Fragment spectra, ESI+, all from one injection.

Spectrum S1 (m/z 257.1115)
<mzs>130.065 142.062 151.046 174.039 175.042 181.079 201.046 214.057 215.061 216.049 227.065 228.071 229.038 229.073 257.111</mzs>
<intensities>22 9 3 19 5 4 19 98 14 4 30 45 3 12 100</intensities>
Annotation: Tentative formulas, best first: C15H17N2S+ (52% of fragment height). By mass alone: 130.065 C9H8N+. Often a marker: 130.065 (indole methylene); isomers are possible. RT 335 s.

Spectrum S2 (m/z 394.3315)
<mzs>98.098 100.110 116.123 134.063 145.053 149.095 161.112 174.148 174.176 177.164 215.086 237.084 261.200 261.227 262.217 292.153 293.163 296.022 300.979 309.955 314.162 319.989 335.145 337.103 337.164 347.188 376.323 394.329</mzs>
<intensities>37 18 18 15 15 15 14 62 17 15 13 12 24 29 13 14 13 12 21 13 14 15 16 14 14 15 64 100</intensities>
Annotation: Composition C24H44NO3+; not identified further. Some main peaks are unassigned, so the spectrum may be mixed. RT 334 s.

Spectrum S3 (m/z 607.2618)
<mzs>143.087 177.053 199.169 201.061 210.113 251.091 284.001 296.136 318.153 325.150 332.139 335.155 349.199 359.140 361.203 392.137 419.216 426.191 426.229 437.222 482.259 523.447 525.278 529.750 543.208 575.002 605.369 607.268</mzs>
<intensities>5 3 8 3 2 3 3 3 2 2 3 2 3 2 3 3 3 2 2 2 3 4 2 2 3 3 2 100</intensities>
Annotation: By mass alone: 143.087 C11H11+. RT 346 s.

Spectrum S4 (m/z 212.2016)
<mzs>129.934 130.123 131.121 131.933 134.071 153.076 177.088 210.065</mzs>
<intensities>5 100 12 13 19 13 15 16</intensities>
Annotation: Ion C13H26NO+, likely [M+H]+ of C13H25NO; structure open. This scan alone may not settle the call. RT 323 s.
Possible structures for C13H25NO [M+H]+ (probability): 35% N-cyclohexylheptanamide, CCCCCCC(=O)NC1CCCCC1; 65% something else
Annotated peaks: m/z 130.123 C7H16NO+

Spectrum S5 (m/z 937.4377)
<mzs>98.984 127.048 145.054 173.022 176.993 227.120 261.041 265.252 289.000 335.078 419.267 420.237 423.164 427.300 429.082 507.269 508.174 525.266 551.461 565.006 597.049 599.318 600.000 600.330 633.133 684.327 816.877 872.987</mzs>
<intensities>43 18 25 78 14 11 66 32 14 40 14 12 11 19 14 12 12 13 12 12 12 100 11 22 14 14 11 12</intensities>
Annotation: Ion formula probably C45H70NaO19+. RT 333 s.
Annotated peaks: m/z 173.022 C8H6NaO3+; m/z 261.041 C13H9O6+; m/z 335.078 C16H15O8+; m/z 419.267 C21H39O8+; m/z 633.133 C25H29O19+

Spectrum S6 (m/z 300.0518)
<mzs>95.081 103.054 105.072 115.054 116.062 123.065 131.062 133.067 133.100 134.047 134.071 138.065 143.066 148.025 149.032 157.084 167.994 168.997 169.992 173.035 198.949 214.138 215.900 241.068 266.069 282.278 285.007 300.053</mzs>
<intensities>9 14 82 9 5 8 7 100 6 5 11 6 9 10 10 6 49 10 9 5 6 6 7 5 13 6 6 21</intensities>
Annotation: By mass alone: 115.054 C9H7+, 103.054 C8H7+. RT 354 s.

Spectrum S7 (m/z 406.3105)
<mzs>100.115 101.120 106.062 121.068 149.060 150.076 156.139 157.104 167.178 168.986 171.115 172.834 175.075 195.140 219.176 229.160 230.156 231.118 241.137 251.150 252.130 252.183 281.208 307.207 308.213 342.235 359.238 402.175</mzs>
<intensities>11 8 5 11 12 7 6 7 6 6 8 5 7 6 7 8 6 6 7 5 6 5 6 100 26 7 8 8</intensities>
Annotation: Tentative formulas, best first: C28H40NO+ (44% of fragment height); C21H45NO4P+ (53% of fragment height). Top candidate: [M+H]+ of C28H39NO. If C28H40NO+: fragment formulas: 307.207 C22H27O+, 230.156 C15H20NO+, 229.160 C16H21O+, 219.176 C15H23O+, 167.178 C12H23+, 156.139 C9H18NO+. RT 357 s.

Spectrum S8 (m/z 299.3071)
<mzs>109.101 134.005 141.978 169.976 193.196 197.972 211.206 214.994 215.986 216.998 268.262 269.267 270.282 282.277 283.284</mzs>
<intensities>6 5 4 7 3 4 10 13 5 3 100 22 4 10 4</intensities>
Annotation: Ion C18H39N2O+, likely [M+H]+ of C18H38N2O; structure open. This scan alone may not settle the call. RT 330 s.
Annotated peaks: m/z 109.101 C8H13+; m/z 211.206 C14H27O+; m/z 268.262 C17H34NO+

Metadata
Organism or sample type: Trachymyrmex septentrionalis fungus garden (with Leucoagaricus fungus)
MS platform: maXis
Sample metadata: method: UPLC C18 reversed phase, maXis Q-TOF, ESI positive; health: healthy; latitude and longitude as deposited: 34.68 N, 78.60 W; material: fungus garden; extract: dichloromethane-methanol 2:1; setting: North Carolina (colony collection site)
Title: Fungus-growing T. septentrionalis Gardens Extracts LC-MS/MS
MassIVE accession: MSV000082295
